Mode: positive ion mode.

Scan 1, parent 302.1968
302.1954 33 C15H28NO5+ (precursor)
203.1104 13
202.1083 100 C9H16NO4+ loss of C6H12O
162.0770 23 C6H12NO4+ loss of C9H16O
149.0088 5
145.0500 65 C6H9O4+ (piece *CCOC(=O)CCC(=O)O)
143.0335 10 C6H7O4+ loss of C9H21NO
123.1170 5 C9H15+ loss of C6H13NO5
102.0905 9
101.0227 6 C4H5O3+ (piece *C(=O)CCC(=O)O)
99.0447 7 C5H7O2+
85.0665 11
84.0812 10 C5H10N+ tetrahydropyridinium (piperidine type)
-> Likely CC1(C)CC(O)CC(C)(C)N1CCOC(=O)CCC(=O)O (C15H27NO5, [M+H]+). It comes off at 35 s.
Structure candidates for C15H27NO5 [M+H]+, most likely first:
- CC1(C)CC(O)CC(C)(C)N1CCOC(=O)CCC(=O)O (72%)
- other (28%)

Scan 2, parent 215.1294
215.1297 100 C12H15N4+ (precursor)
174.1058 5
173.1071 21 C11H13N2+ loss of CH2N2
158.0861 8
157.0781 3
133.0760 9 C8H9N2+ loss of C4H6N2
102.9717 3
92.0478 3
84.9580 4
-> C12H15N4+; most likely C12H14N4 as [M+H]+. No structure assigned. This scan alone may not settle the call. It comes off at 36 s.

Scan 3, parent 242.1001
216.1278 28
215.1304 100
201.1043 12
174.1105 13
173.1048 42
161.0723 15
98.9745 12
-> Composition C9H17NNaO5+; not identified further. This ion alone may not settle the call. Much of the strong signal is not assigned to this ion. It comes off at 38 s.

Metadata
Source given for the study: food metagenome
Instrument: maXis
This injection: method: C18 RP-UHPLC, Bruker maXis Impact Q-TOF, positive mode LC-MS/MS; material: food and beverage; extract: ethanol
Project: Global Foodomics dataset 3500
